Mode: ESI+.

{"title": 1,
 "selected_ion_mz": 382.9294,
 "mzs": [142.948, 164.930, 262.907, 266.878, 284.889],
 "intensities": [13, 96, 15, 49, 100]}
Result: Likely inorganic or metal-containing ion. (p = 0.65) The spectrum may be mixed. It comes off at 18.9 min. CE 22.5.

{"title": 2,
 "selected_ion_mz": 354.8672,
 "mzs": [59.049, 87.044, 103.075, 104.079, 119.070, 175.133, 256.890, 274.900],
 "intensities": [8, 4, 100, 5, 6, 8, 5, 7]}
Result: Low-mass fragments fit 119.070 C5H11O3+, 59.049 C3H7O+. Formula: undetermined. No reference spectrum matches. The spectrum may be mixed. It comes off at 19.4 min. CE 22.5.

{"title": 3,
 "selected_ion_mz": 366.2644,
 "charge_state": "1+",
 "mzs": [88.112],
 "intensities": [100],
 "label": ["C5H14N+"]}
Result: Tentative composition C21H36NO4+. (p = 0.55). It comes off at 19.4 min. CE 22.5.
Candidates for C21H32O4 [M+NH4]+, with the chance of each: CC(=O)C1(O)CCC2C3CCC4CC(O)CCC4(C)C3C(=O)CC21C, p=0.25; none of these, p=0.75

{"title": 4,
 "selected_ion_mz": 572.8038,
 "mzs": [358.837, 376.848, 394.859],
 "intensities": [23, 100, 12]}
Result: Likely inorganic or metal-containing ion. (p = 0.80). It comes off at 19.5 min. CE 22.5.

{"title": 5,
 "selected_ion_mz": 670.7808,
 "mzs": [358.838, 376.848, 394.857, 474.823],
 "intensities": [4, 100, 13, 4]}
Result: Likely inorganic or metal-containing ion. (p = 0.80). It comes off at 19.5 min. CE 22.5.

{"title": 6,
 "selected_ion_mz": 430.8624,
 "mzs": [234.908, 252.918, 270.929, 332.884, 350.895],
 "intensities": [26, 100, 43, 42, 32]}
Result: Likely inorganic or metal-containing ion. (p = 0.80). It comes off at 19.5 min. CE 22.5.

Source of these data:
Species: Homo sapiens
Instrument: Thermo Q Exactive Orbitrap
Study design: Monophasic lipid extraction was characterised in HepG2 cancer cells. Cells were treated with a desaturase inhibitor for 24 h and compared with untreated controls to see changes in lipid families.
Material: HepG2 cells
Method: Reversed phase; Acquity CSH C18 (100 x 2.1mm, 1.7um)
Time: 24 h
Treatment: desaturase inhibitor
Strain: HepG2
Study: Monophasic lipidomics extraction in cancer cell line
